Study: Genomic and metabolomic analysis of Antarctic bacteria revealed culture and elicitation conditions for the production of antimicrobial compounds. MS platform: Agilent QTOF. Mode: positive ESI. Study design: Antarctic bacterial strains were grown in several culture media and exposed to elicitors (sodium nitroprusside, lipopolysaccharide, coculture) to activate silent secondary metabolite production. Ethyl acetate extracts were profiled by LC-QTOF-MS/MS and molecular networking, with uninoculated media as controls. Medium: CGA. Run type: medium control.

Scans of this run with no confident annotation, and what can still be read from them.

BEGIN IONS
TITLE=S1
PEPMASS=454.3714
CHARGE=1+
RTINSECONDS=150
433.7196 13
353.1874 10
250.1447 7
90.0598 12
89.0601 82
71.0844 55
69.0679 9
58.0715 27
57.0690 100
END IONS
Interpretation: [M+NH4]+ of C23H48O7; a weak lead is CCCCCCCCCCCOCCOCCOCCOCCOCCOCCO or something close to it. Likely class: Organooxygen compounds.
Peak assignments: 57.0690 C4H9+; 71.0844 C5H11+; 89.0601 C4H9O2+
Possible structures for C23H48O7 [M+NH4]+ (probability): CCCCCCCCCCCOCCOCCOCCOCCOCCOCCO 0.51; other 0.49

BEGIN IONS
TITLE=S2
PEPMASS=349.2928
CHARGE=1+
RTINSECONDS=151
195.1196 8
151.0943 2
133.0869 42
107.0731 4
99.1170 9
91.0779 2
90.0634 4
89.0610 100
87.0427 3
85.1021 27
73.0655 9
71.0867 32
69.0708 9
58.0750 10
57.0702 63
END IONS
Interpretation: Likely 2-[2-[2-(2-undecoxyethoxy)ethoxy]ethoxy]ethanol, CCCCCCCCCCCOCCOCCOCCOCCO or a close isomer (C19H40O5, [M+H]+). Likely class: Organooxygen compounds.
Peak assignments: 57.0702 C4H9+; 69.0708 C5H9+; 71.0867 C5H11+; 73.0655 C4H9O+; 85.1021 C6H13+; 99.1170 C7H15+
Possible structures for C19H40O5 [M+H]+ (probability): 2-[2-[2-(2-undecoxyethoxy)ethoxy]ethoxy]ethanol, CCCCCCCCCCCOCCOCCOCCOCCO 0.71; other 0.29

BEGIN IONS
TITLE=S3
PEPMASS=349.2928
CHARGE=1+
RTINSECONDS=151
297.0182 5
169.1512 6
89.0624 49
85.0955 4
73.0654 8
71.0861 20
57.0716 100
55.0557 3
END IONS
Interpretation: Composition C19H41O5+; not identified further. A better scan would help confirm this. Some main peaks are unassigned, so the spectrum may be mixed.

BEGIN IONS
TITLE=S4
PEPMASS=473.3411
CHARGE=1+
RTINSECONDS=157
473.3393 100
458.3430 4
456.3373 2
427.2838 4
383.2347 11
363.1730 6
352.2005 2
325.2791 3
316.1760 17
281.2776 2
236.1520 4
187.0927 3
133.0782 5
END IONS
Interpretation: Composition C24H50NaO7+; not identified further. Another ion of the same compound would help confirm this.

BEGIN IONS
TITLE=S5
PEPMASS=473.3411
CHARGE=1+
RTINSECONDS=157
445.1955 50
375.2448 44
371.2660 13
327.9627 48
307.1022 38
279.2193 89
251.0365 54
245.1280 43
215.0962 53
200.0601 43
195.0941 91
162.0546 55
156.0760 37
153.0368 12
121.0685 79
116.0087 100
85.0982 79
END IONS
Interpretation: Ion formula probably C24H50NaO7+. Another ion of the same compound would help confirm this. Some main peaks are unassigned, so the spectrum may be mixed.

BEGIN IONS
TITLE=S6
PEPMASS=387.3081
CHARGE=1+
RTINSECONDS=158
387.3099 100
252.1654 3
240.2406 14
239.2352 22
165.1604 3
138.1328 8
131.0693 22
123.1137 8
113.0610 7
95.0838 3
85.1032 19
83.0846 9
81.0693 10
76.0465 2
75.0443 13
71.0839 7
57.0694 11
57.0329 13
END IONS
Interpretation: Likely formula C22H42O5 ([M+H]+, ion C22H43O5+). A better scan would help confirm this.
Peak assignments: 57.0329 C3H5O+; 57.0694 C4H9+; 71.0839 C5H11+; 75.0443 C3H7O2+; 81.0693 C6H9+; 83.0846 C6H11+; 95.0838 C7H11+; 113.0610 C6H9O2+; 131.0693 C6H11O3+; 239.2352 C16H31O+ (loss of C6H12O4); 387.3099 precursor

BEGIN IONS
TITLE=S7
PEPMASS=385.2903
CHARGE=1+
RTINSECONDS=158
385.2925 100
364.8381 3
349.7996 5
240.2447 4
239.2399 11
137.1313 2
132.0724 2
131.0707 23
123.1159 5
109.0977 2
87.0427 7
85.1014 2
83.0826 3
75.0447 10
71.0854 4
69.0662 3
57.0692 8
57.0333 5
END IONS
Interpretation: [M+Na]+ of C20H42O5; a weak lead is 3,6,9,12-Tetraoxatetracosan-1-ol, CCCCCCCCCCCCOCCOCCOCCOCCO or something close to it. Another ion of the same compound would help confirm this.
Peak assignments: 57.0333 C3H5O+; 57.0692 C4H9+; 71.0854 C5H11+; 75.0447 C3H7O2+; 85.1014 C6H13+; 87.0427 C4H7O2+; 123.1159 C9H15+; 131.0707 C6H11O3+; 137.1313 C10H17+; 385.2925 precursor

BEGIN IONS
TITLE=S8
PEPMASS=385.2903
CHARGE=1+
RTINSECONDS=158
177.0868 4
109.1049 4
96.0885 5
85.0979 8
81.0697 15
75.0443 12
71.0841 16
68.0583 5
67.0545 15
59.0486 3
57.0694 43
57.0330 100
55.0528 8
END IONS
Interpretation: [M+Na]+ of C20H42O5; a weak lead is 3,6,9,12-Tetraoxatetracosan-1-ol, CCCCCCCCCCCCOCCOCCOCCOCCO or something close to it. Another ion of the same compound would help confirm this.
Peak assignments: 55.0528 C4H7+; 57.0330 C3H5O+; 57.0694 C4H9+; 67.0545 C5H7+; 71.0841 C5H11+; 75.0443 C3H7O2+; 81.0697 C6H9+

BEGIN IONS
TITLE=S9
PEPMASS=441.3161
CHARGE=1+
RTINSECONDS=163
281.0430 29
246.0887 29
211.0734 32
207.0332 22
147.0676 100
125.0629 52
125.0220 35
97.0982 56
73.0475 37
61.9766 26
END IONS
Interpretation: Reads as siloxane background ion. A better scan would help confirm this.

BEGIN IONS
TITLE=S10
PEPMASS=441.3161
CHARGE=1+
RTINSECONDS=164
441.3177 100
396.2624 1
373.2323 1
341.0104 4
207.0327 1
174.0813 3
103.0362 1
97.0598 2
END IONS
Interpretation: Reads as siloxane background ion. A better scan would help confirm this.

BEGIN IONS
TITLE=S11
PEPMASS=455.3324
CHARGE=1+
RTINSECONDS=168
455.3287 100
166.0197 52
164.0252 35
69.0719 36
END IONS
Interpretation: Ion formula probably C24H48NaO6+. A better scan would help confirm this.

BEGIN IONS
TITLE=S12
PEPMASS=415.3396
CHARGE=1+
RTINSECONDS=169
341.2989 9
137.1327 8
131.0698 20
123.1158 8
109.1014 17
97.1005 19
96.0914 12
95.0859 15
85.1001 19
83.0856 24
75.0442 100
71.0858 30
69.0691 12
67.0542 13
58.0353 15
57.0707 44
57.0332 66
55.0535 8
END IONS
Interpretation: Likely formula C24H46O5 ([M+H]+, ion C24H47O5+). Likely class: Glycerolipids.
Peak assignments: 55.0535 C4H7+; 57.0332 C3H5O+; 57.0707 C4H9+; 67.0542 C5H7+; 69.0691 C5H9+; 71.0858 C5H11+; 75.0442 C3H7O2+; 83.0856 C6H11+; 85.1001 C6H13+; 95.0859 C7H11+; 97.1005 C7H13+; 109.1014 C8H13+; 123.1158 C9H15+; 131.0698 C6H11O3+; 137.1327 C10H17+
Possible structures for C24H48O6 [M+H-H2O]+ (probability): 3-(2,3-Dihydroxypropoxy)-2-hydroxypropyl stearate, CCCCCCCCCCCCCCCCCC(=O)OCC(O)COCC(O)CO 0.11; [2-(2,3-dihydroxypropoxy)-3-hydroxypropyl] octadecanoate, CCCCCCCCCCCCCCCCCC(=O)OCC(CO)OCC(O)CO 0.03; other 0.86

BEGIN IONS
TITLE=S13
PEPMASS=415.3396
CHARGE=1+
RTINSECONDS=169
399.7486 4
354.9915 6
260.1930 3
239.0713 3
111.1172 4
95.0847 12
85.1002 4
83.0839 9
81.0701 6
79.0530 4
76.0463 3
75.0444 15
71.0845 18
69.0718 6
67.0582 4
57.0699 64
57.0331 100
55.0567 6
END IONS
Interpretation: Likely formula C24H46O5 ([M+H]+, ion C24H47O5+). Likely class: Glycerolipids.
Peak assignments: 57.0331 C3H5O+; 57.0699 C4H9+; 71.0845 C5H11+; 75.0444 C3H7O2+; 79.0530 C6H7+; 81.0701 C6H9+; 83.0839 C6H11+; 85.1002 C6H13+; 95.0847 C7H11+
Possible structures for C24H48O6 [M+H-H2O]+ (probability): 3-(2,3-Dihydroxypropoxy)-2-hydroxypropyl stearate, CCCCCCCCCCCCCCCCCC(=O)OCC(O)COCC(O)CO 0.11; [2-(2,3-dihydroxypropoxy)-3-hydroxypropyl] octadecanoate, CCCCCCCCCCCCCCCCCC(=O)OCC(CO)OCC(O)CO 0.03; other 0.86

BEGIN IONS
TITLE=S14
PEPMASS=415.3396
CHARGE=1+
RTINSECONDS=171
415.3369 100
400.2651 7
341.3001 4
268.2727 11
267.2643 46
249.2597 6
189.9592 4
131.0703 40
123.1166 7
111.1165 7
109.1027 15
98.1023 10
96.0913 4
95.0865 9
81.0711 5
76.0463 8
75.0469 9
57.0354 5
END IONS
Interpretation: Composition C24H47O5+; not identified further. A better scan would help confirm this.

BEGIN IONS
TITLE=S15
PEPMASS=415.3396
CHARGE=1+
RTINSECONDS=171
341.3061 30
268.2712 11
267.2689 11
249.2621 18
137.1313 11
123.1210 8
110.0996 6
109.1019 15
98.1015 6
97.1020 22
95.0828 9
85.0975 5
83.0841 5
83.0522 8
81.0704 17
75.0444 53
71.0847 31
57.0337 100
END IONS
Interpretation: Likely formula C24H46O5 ([M+H]+, ion C24H47O5+). Likely class: Glycerolipids.
Peak assignments: 57.0337 C3H5O+; 71.0847 C5H11+; 75.0444 C3H7O2+; 81.0704 C6H9+; 83.0841 C6H11+; 97.1020 C7H13+; 109.1019 C8H13+; 137.1313 C10H17+; 267.2689 C18H35O+ (loss of C6H12O4); 341.3061 C21H41O3+ (loss of C3H6O2)
Possible structures for C24H48O6 [M+H-H2O]+ (probability): 3-(2,3-Dihydroxypropoxy)-2-hydroxypropyl stearate, CCCCCCCCCCCCCCCCCC(=O)OCC(O)COCC(O)CO 0.11; [2-(2,3-dihydroxypropoxy)-3-hydroxypropyl] octadecanoate, CCCCCCCCCCCCCCCCCC(=O)OCC(CO)OCC(O)CO 0.03; other 0.86

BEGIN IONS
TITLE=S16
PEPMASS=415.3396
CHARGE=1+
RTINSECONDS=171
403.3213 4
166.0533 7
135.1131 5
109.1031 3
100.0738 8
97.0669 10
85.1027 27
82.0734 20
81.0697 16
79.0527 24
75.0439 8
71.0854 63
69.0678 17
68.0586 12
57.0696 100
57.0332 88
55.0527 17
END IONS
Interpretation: Likely formula C24H46O5 ([M+H]+, ion C24H47O5+). Likely class: Glycerolipids.
Peak assignments: 55.0527 C4H7+; 57.0332 C3H5O+; 57.0696 C4H9+; 71.0854 C5H11+; 75.0439 C3H7O2+; 79.0527 C6H7+; 81.0697 C6H9+

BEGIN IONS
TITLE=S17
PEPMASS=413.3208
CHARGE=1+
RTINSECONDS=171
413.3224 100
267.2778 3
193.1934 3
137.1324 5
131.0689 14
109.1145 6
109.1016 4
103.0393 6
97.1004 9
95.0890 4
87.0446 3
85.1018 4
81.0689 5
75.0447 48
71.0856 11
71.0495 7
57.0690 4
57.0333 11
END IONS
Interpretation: Composition C24H45O5+; not identified further. A better scan would help confirm this.
Peak assignments: 57.0333 C3H5O+; 57.0690 C4H9+; 71.0495 C4H7O+; 71.0856 C5H11+; 75.0447 C3H7O2+; 81.0689 C6H9+; 85.1018 C6H13+; 87.0446 C4H7O2+; 97.1004 C7H13+; 103.0393 C4H7O3+; 109.1016 C8H13+; 131.0689 C6H11O3+; 137.1324 C10H17+; 193.1934 C14H25+; 413.3224 precursor

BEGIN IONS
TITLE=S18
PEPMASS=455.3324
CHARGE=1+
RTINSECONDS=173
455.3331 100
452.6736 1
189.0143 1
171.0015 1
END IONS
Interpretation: Ion formula probably C24H48NaO6+. A better scan would help confirm this.

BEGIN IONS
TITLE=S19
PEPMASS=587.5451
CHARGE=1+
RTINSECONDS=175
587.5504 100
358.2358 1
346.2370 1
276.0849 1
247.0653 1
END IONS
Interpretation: Composition C36H72N2NaO2+; not identified further. Another ion of the same compound would help confirm this.

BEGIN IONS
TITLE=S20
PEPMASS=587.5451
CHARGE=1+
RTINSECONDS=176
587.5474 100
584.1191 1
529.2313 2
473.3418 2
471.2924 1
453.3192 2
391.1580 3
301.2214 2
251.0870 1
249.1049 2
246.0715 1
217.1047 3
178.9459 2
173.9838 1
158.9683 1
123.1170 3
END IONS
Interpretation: Composition C36H72N2NaO2+; not identified further. Another ion of the same compound would help confirm this.

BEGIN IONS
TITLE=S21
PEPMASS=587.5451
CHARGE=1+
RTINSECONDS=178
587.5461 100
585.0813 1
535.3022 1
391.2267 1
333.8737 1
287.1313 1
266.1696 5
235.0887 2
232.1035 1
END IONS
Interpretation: Composition C36H72N2NaO2+; not identified further. Another ion of the same compound would help confirm this.

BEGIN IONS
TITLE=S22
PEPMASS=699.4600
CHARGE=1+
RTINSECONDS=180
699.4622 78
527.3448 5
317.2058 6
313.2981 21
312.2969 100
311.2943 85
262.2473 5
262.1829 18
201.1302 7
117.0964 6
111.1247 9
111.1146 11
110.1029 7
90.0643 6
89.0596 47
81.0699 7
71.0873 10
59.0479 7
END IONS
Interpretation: By mass alone: 89.0596 C4H9O2+, 81.0699 C6H9+, 59.0479 C3H7O+.

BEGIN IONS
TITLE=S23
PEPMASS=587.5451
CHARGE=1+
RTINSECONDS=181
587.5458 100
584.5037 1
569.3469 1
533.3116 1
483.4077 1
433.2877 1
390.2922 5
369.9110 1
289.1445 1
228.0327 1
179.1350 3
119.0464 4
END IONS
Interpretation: Ion formula probably C36H72N2NaO2+. Another ion of the same compound would help confirm this.

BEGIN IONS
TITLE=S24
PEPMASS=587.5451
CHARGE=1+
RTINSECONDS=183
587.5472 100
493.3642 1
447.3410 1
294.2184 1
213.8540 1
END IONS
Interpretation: Composition C36H72N2NaO2+; not identified further. Another ion of the same compound would help confirm this.

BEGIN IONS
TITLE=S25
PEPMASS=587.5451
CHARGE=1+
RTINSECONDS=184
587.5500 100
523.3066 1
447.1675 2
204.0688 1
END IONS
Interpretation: Composition C36H72N2NaO2+; not identified further. Another ion of the same compound would help confirm this.
